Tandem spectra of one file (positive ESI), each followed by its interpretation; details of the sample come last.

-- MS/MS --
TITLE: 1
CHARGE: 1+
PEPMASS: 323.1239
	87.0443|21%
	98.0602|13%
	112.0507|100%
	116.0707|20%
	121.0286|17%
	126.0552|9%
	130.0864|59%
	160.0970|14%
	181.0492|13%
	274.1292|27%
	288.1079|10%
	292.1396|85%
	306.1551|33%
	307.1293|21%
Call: Composition C15H19N2O6+; not identified further. This scan alone may not settle the call. Observed at 0.8 min.

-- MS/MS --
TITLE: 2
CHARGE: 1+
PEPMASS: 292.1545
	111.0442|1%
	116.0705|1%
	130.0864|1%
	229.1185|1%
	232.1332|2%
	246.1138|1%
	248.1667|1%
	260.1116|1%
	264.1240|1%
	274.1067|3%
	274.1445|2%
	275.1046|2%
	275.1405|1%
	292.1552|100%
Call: C16H22NO4+; most likely C16H21NO4 as [M+H]+. No structure assigned. Observed at 0.8 min.
Possible structures for C16H21NO4 [M+H]+ (probability): 16% 4-cyano-4-(3,4-dimethoxyphenyl)-5-methylhexanoic acid, COc1ccc(C(C#N)(CCC(=O)O)C(C)C)cc1OC; 4% CCN(CC)c1ccc2c(c1)OC(=O)C(CC(=O)O)C2C; 80% other
Peaks: 111.0442: C6H7O2+; 116.0705: C5H10NO2+; 130.0864: C6H12NO2+; 232.1332: C14H18NO2+; 264.1240: C14H18NO4+; 274.1445: C16H20NO3+; 292.1552: precursor

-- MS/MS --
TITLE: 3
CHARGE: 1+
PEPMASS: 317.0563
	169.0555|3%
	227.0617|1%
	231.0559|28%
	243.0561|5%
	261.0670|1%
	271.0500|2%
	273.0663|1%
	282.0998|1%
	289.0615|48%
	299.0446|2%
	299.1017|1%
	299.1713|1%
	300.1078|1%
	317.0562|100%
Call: Neutral losses: CO to 289.0615, C3H2O3 to 231.0559. Formula: undetermined. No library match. Observed at 0.8 min.

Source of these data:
Source given for the study: Ocean Environmental Samples
Instrument: Q Exactive
Study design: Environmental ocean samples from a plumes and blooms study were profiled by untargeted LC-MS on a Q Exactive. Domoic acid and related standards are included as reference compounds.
Method: Q Exactive LC-MS
Study: 220420 PlumesBlooms EnvMetabOrbi
MassIVE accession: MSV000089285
